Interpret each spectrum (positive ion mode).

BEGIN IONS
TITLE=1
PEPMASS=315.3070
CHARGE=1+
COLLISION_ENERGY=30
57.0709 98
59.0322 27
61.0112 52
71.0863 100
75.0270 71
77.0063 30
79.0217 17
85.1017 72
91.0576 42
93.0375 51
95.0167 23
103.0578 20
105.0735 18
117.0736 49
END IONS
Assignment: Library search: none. No formula scored well. Fragments with one fitting formula: 85.1017 C6H13+, 71.0863 C5H11+. tR 1511 s.

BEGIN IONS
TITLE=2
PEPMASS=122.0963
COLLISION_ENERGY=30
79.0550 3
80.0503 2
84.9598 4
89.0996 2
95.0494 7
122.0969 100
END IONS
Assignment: Ion formula C8H12N+; adduct and structure open. A better scan would help confirm this. tR 1514 s.

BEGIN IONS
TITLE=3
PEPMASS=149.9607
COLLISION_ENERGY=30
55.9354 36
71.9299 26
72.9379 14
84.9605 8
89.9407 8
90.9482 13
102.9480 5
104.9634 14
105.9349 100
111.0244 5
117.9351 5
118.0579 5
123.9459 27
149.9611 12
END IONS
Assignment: Likely inorganic or metal-containing ion. tR 1511 s.

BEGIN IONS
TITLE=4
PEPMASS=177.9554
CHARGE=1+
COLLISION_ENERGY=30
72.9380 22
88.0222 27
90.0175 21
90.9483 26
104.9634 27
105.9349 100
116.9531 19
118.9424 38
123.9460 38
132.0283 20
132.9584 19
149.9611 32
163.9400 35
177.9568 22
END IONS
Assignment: Likely inorganic or metal-containing ion. tR 1513 s.

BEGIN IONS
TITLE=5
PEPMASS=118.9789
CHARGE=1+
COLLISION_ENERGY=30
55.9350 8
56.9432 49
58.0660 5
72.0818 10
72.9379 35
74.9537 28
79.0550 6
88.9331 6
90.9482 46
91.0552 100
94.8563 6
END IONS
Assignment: Likely inorganic or metal-containing ion. tR 1513 s.

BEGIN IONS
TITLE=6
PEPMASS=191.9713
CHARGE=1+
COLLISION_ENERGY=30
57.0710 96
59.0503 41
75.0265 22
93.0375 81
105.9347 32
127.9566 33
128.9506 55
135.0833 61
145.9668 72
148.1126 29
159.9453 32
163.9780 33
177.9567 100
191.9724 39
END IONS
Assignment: Likely inorganic or metal-containing ion. tR 1511 s.

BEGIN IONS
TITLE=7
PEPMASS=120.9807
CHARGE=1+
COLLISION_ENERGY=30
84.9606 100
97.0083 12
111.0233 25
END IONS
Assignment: Likely inorganic or metal-containing ion. A better scan would help confirm this. tR 1510 s.

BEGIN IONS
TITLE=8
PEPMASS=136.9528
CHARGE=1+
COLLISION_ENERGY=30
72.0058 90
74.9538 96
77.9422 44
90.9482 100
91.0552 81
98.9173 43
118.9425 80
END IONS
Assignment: Likely inorganic or metal-containing ion. tR 1513 s.

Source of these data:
Sample origin: Homo sapiens
MS platform: Agilent 6545 QTOF
Genotype: control (empty vector)
Strain: MDA-MB-231
Extract: 80% methanol
Material: breast cancer cells
This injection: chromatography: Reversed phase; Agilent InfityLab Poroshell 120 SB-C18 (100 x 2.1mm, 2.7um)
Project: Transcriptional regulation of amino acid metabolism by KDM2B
